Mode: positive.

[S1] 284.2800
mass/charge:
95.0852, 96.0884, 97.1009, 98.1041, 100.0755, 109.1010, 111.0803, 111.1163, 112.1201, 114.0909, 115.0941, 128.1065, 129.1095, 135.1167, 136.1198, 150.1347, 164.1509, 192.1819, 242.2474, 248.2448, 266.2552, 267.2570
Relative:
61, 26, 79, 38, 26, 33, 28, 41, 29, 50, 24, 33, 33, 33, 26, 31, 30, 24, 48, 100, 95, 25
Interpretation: No annotation. Elutes at 25.0 min.

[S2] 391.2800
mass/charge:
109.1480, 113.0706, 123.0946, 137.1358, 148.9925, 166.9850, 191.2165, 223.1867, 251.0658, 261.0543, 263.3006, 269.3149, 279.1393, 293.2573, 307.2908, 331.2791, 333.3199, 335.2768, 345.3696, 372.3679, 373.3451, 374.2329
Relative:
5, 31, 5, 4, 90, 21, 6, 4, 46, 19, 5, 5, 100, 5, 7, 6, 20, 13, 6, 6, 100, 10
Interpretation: Best ion formula, uncertain: C24H39O4+. This scan alone may not settle the call. Some main peaks are unassigned, so the spectrum may be mixed. Elutes at 25.7 min.

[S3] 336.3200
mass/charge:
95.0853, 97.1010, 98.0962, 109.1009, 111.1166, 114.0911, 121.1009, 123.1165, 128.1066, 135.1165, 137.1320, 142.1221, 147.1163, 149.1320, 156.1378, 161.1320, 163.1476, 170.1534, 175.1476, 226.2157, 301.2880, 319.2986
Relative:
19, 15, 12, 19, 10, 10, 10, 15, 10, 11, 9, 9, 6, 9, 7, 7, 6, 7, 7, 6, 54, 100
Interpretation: Low-mass fragments fit 135.1165 C10H15+, 123.1165 C9H15+, 121.1009 C9H13+, 111.1166 C8H15+, 109.1009 C8H13+, 98.0962 C6H12N+, 97.1010 C7H13+, 95.0853 C7H11+. Elutes at 31.7 min.

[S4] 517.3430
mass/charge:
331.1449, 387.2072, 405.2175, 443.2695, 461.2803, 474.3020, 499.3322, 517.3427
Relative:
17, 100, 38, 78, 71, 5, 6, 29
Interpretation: Precursor loses C4H8 to 461.2803. Candidate ion formulas, none certain: C33H45N2O3+ (91% of fragment height). Elutes at 32.6 min.

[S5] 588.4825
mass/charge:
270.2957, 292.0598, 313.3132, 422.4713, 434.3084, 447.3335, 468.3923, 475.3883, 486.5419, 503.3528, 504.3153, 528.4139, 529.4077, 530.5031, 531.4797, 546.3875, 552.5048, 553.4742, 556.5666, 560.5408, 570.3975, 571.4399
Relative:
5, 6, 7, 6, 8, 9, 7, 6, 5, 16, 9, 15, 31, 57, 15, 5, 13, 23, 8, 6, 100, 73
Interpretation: Precursor loses HCl to 552.5048, C3H9N to 529.4077. Elutes at 32.8 min.

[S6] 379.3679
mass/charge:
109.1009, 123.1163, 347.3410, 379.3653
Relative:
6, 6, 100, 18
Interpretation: Best ion formula, uncertain: C24H47N2O+. Elutes at 33.0 min.
Fragment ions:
m/z 109.1009 C8H13+
m/z 123.1163 C9H15+
m/z 347.3410 C23H43N2+
m/z 379.3653 C24H47N2O+ precursor

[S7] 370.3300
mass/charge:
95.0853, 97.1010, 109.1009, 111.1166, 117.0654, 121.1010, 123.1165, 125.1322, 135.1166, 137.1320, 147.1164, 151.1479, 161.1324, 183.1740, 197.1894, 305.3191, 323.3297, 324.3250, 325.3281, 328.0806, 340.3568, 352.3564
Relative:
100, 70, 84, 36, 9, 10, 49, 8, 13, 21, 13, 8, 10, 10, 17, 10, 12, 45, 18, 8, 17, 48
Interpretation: [M+H]+ of C22H43NO3; a weak lead is Gly-C20:0, CCCCCCCCCCCCCCCCCCCC(=O)NCC(=O)O or something close to it. Elutes at 34.3 min.
Fragment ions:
m/z 95.0853 C7H11+
m/z 97.1010 C7H13+
m/z 109.1009 C8H13+
m/z 111.1166 C8H15+
m/z 121.1010 C9H13+
m/z 123.1165 C9H15+
m/z 125.1322 C9H17+
m/z 135.1166 C10H15+
m/z 137.1320 C10H17+
m/z 147.1164 C11H15+
m/z 151.1479 C11H19+
m/z 161.1324 C12H17+
m/z 183.1740 C12H23O+
m/z 197.1894 C13H25O+
m/z 324.3250 C21H42NO+

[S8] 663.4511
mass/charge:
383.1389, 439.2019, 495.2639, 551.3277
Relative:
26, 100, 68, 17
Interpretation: [M+H]+ of C42H63O4P; probably Tris(2,4-di-tert-butylphenyl)phosphate, CC(C)(C)c1ccc(OP(=O)(Oc2ccc(C(C)(C)C)cc2C(C)(C)C)Oc2ccc(C(C)(C)C)cc2C(C)(C)C)c(C(C)(C)C)c1 or a near isomer. Likely class: Organic phosphoric acids and derivatives. Elutes at 34.5 min.
Fragment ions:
m/z 383.1389 C22H24O4P+
m/z 439.2019 C26H32O4P+
m/z 495.2639 C30H40O4P+
m/z 551.3277 C34H48O4P+
Candidates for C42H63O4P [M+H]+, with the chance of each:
Tris(2,4-di-tert-butylphenyl)phosphate, CC(C)(C)c1ccc(OP(=O)(Oc2ccc(C(C)(C)C)cc2C(C)(C)C)Oc2ccc(C(C)(C)C)cc2C(C)(C)C)c(C(C)(C)C)c1: 45%
tris(3,5-ditert-butylphenyl) phosphate, CC(C)(C)c1cc(OP(=O)(Oc2cc(C(C)(C)C)cc(C(C)(C)C)c2)Oc2cc(C(C)(C)C)cc(C(C)(C)C)c2)cc(C(C)(C)C)c1: 3%
none of these: 52%

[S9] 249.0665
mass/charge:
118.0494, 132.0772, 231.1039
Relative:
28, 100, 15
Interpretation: Low-mass fragments fit 118.0494 C4H8NO3+. Candidate ion formulas, none certain: C13H14O3P+ (25% of fragment height). Elutes at 36.9 min.

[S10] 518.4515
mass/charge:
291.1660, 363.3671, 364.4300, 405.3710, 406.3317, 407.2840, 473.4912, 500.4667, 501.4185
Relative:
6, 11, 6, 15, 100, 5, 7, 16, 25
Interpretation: Candidate ion formulas, none certain: C33H60NO3+ (39% of fragment height). Elutes at 39.0 min.

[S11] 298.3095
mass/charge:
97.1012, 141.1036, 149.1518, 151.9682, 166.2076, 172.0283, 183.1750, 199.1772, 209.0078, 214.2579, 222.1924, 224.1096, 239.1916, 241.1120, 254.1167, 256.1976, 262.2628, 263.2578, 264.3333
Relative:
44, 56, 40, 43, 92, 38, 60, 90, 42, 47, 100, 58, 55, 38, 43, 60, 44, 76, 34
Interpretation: Best ion formula, uncertain: C19H40NO+. Elutes at 42.0 min.

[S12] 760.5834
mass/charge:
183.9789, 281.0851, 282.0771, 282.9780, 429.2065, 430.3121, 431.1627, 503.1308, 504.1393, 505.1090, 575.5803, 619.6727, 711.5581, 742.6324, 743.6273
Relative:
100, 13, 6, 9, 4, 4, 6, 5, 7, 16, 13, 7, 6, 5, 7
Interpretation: Best ion formula, uncertain: C42H83NO8P+. This scan alone may not settle the call. Elutes at 43.6 min.

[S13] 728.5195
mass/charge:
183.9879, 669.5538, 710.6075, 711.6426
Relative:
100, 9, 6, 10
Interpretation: Candidate ion formulas, none certain: C40H75NO8P+ (42% of fragment height). Elutes at 44.8 min.

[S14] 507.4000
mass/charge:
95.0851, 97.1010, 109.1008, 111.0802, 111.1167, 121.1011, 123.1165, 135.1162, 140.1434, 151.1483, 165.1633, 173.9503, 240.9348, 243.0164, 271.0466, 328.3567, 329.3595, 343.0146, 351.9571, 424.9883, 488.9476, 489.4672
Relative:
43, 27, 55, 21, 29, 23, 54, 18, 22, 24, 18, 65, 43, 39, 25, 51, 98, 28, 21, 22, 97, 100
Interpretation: Best ion formula, uncertain: C29H56NaO5+. Elutes at 45.7 min.

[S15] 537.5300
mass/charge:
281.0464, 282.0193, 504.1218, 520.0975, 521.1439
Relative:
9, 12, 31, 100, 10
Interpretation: Best ion formula, uncertain: C34H69N2O2+. This scan alone may not settle the call. Some main peaks are unassigned, so the spectrum may be mixed. Elutes at 47.2 min.

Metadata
Sample origin: Homo sapiens
Mass spectrometer: LTQ Orbitrap Velos
Method: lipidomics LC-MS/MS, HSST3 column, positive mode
Time: 0 h
Material: primary lung fibroblasts
Treatment: mock infection (control)
Study: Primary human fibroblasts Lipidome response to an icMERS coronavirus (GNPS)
